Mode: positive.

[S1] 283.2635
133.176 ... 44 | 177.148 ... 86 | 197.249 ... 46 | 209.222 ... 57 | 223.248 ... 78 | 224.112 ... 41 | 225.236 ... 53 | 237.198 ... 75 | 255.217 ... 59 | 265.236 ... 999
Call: Best ion formula, uncertain: C18H35O2+. This scan alone may not settle the call. It comes off at 34.1 min.

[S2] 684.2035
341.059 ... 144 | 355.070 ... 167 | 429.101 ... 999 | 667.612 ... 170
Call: Reads as siloxane background ion. This scan alone may not settle the call. It comes off at 34.2 min.

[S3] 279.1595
149.023 ... 999 = C8H5O3+ | 261.220 ... 46
Call: Tentatively Dibutyl phthalate, CCCCOC(=O)c1ccccc1C(=O)OCCCC or a related isomer (C16H22O4, [M+H]+). Class: Benzene and substituted derivatives. It comes off at 34.3 min.
Candidates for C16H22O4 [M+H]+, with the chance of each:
Dibutyl phthalate, CCCCOC(=O)c1ccccc1C(=O)OCCCC: 0.50
Diisobutyl phthalate, CC(C)COC(=O)c1ccccc1C(=O)OCC(C)C: 0.07
MEHP, CCCCC(CC)COC(=O)c1ccccc1C(=O)O: 0.05
other: 0.38

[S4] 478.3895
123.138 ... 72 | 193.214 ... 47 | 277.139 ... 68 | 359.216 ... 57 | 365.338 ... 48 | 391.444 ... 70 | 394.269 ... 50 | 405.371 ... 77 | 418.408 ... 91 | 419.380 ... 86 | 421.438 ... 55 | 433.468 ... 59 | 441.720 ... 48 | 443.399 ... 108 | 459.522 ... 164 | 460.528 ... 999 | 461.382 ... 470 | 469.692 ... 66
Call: Best ion formula, uncertain: C29H52NO4+. This scan alone may not settle the call. Some main peaks are unassigned, so the spectrum may be mixed. It comes off at 34.4 min.

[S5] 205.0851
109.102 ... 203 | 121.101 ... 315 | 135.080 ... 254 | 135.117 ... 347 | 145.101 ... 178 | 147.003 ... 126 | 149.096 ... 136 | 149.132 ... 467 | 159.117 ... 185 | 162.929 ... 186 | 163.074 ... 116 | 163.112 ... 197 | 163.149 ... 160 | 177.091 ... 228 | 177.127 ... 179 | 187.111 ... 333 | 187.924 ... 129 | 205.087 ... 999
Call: Best ion formula, uncertain: C12H13O3+. This scan alone may not settle the call. It comes off at 34.6 min.

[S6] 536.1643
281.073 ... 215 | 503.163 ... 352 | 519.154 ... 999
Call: Reads as siloxane background ion. This scan alone may not settle the call. It comes off at 34.8 min.

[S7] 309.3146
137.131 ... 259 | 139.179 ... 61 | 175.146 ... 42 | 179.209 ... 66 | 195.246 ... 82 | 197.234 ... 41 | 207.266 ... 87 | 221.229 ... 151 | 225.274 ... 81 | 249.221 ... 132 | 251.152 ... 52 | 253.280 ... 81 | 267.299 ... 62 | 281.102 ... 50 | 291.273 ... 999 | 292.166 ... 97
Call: The ion is C21H41O+. This scan alone may not settle the call. It comes off at 34.8 min.

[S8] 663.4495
383.141 ... 255 = C22H24O4P+ | 439.204 ... 999 = C26H32O4P+ | 495.266 ... 702 = C30H40O4P+ | 551.330 ... 163 = C34H48O4P+
Call: [M+H]+ of C42H63O4P; probably Tris(2,4-di-tert-butylphenyl)phosphate, CC(C)(C)c1ccc(OP(=O)(Oc2ccc(C(C)(C)C)cc2C(C)(C)C)Oc2ccc(C(C)(C)C)cc2C(C)(C)C)c(C(C)(C)C)c1 or a near isomer. Class: Organic phosphoric acids and derivatives. It comes off at 34.8 min.
Candidates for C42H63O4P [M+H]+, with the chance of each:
Tris(2,4-di-tert-butylphenyl)phosphate, CC(C)(C)c1ccc(OP(=O)(Oc2ccc(C(C)(C)C)cc2C(C)(C)C)Oc2ccc(C(C)(C)C)cc2C(C)(C)C)c(C(C)(C)C)c1: 0.45
tris(3,5-ditert-butylphenyl) phosphate, CC(C)(C)c1cc(OP(=O)(Oc2cc(C(C)(C)C)cc(C(C)(C)C)c2)Oc2cc(C(C)(C)C)cc(C(C)(C)C)c2)cc(C(C)(C)C)c1: 0.03
other: 0.52

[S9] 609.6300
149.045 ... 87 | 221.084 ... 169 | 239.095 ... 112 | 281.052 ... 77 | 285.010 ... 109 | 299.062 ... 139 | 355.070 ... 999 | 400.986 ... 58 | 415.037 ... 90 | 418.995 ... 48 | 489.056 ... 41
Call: Reads as siloxane background ion. It comes off at 35.0 min.

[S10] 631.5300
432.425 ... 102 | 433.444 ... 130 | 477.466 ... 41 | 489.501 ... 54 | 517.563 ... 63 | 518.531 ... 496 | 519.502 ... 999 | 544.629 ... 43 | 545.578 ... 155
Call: Reads as inorganic or metal-containing ion. This scan alone may not settle the call. It comes off at 35.2 min.

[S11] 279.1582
149.023 ... 999 = C8H5O3+
Call: Tentatively Dibutyl phthalate, CCCCOC(=O)c1ccccc1C(=O)OCCCC or a related isomer (C16H22O4, [M+H]+). Class: Benzene and substituted derivatives. It comes off at 35.4 min.
Candidates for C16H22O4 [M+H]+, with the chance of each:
Dibutyl phthalate, CCCCOC(=O)c1ccccc1C(=O)OCCCC: 0.51
Diisobutyl phthalate, CC(C)COC(=O)c1ccccc1C(=O)OCC(C)C: 0.07
MEHP, CCCCC(CC)COC(=O)c1ccccc1C(=O)O: 0.05
other: 0.37

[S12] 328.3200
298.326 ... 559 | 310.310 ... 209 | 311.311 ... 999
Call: The ion is C20H42NO2+. Some main peaks are unassigned, so the spectrum may be mixed. It comes off at 35.4 min.

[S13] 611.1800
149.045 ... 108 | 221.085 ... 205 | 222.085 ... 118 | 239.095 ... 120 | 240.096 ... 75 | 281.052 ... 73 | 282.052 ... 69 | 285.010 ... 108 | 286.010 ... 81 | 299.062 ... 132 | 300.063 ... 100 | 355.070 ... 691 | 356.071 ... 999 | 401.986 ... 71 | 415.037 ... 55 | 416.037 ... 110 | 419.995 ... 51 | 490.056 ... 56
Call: Reads as siloxane background ion. It comes off at 35.4 min.

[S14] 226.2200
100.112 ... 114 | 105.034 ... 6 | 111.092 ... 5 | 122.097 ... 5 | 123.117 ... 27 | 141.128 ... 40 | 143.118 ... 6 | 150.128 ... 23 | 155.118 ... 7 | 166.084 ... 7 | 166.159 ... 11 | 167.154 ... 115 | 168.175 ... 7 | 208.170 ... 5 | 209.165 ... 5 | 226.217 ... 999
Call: No formula scored well. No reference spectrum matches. It comes off at 35.5 min.

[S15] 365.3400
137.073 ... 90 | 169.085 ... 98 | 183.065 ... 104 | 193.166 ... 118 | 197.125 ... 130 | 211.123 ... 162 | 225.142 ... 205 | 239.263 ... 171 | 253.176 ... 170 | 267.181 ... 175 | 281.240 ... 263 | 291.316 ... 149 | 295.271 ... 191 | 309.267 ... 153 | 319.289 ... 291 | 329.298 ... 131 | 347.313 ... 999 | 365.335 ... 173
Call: The ion is C24H45O2+. This scan alone may not settle the call. Some main peaks are unassigned, so the spectrum may be mixed. It comes off at 35.5 min.

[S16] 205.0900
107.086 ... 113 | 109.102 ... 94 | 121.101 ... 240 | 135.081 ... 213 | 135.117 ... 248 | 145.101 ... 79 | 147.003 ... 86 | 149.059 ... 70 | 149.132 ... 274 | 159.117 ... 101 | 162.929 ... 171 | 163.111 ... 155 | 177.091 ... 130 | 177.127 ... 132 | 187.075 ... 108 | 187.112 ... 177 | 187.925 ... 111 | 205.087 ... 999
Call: Small ions: 109.102 C8H13+. No formula scored well. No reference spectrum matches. It comes off at 35.7 min.

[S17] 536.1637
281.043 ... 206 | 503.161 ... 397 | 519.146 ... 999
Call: Reads as siloxane background ion. This scan alone may not settle the call. It comes off at 35.8 min.

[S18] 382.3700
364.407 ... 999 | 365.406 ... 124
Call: The ion is C24H48NO2+. This scan alone may not settle the call. Some main peaks are unassigned, so the spectrum may be mixed. It comes off at 36.0 min.

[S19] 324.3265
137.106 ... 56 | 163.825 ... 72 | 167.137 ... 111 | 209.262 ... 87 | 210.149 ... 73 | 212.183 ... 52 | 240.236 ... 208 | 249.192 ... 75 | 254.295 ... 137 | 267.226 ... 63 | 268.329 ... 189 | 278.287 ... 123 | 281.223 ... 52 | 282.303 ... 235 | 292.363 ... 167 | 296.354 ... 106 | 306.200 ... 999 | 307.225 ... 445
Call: Best ion formula, uncertain: C21H42NO+. This scan alone may not settle the call. It comes off at 36.2 min.

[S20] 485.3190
373.193 ... 134 = C22H30O3P+ | 429.255 ... 999 = C26H38O3P+ (C4H8 lost) | 485.318 ... 152 = precursor
Call: Best ion formula, uncertain: C30H46O3P+. Class: Benzene and substituted derivatives. It comes off at 36.3 min.

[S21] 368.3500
112.076 ... 114 = C6H10NO+ | 294.280 ... 46 = C19H36NO+ (C4H10O lost) | 350.342 ... 999 = C23H44NO+ (H2O lost) | 368.354 ... 368 = precursor
Call: Likely formula C23H45NO2 ([M+H]+, ion C23H46NO2+). It comes off at 36.4 min.
Candidates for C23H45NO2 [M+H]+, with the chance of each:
CCCCCCCCCCCCCCCCCCNC(=O)CCC(C)=O (in silico): 0.10
N-(3-hydroxypropyl)-3,7,11,15-tetramethylhexadec-2-enamide, CC(=CC(=O)NCCCO)CCCC(C)CCCC(C)CCCC(C)C: 0.04
other: 0.86

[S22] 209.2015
100.112 ... 119 = C6H14N+ | 121.101 ... 7 = C9H13+ (C4H12N2 lost) | 135.117 ... 6 = C10H15+ (C3H10N2 lost) | 139.123 ... 35 = C8H15N2+ (C5H10 lost) | 149.096 ... 5 | 152.144 ... 8 = C10H18N+ (C3H7N lost) | 153.139 ... 16 = C9H17N2+ (C4H8 lost) | 163.112 ... 7 | 166.159 ... 6 = C11H20N+ (C2H5N lost) | 182.190 ... 67 = C12H24N+ (HCN lost) | 191.107 ... 6 | 191.143 ... 7 | 209.201 ... 999 = precursor
Call: Likely formula C13H24N2 ([M+H]+, ion C13H25N2+). It comes off at 36.5 min.

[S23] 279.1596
95.086 ... 44 = C7H11+ | 149.024 ... 999 = C8H5O3+ | 279.156 ... 111 = precursor
Call: Tentatively Dibutyl phthalate, CCCCOC(=O)c1ccccc1C(=O)OCCCC or a related isomer (C16H22O4, [M+H]+). Class: Benzene and substituted derivatives. It comes off at 36.5 min.
Candidates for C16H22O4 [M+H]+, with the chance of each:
Dibutyl phthalate, CCCCOC(=O)c1ccccc1C(=O)OCCCC: 0.52
Diisobutyl phthalate, CC(C)COC(=O)c1ccccc1C(=O)OCC(C)C: 0.07
MEHP, CCCCC(CC)COC(=O)c1ccccc1C(=O)O: 0.05
other: 0.36

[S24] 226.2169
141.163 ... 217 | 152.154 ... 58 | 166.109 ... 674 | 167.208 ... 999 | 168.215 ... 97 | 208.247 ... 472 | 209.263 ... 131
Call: Best ion formula, uncertain: C14H28NO+. This scan alone may not settle the call. Some main peaks are unassigned, so the spectrum may be mixed. It comes off at 36.6 min.

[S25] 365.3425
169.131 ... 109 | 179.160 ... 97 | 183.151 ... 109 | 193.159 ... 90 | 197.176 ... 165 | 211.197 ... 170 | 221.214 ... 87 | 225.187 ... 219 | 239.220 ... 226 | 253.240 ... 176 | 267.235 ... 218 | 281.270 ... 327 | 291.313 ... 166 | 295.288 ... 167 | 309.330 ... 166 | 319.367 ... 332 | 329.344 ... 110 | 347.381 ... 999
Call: The ion is C24H45O2+. This scan alone may not settle the call. Some main peaks are unassigned, so the spectrum may be mixed. It comes off at 36.7 min.

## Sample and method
Organism or sample type: Homo sapiens
Instrument: LTQ Orbitrap Velos
Treatment: icMERS-CoV infection
Material: primary lung fibroblasts
Time: 12 h
Method: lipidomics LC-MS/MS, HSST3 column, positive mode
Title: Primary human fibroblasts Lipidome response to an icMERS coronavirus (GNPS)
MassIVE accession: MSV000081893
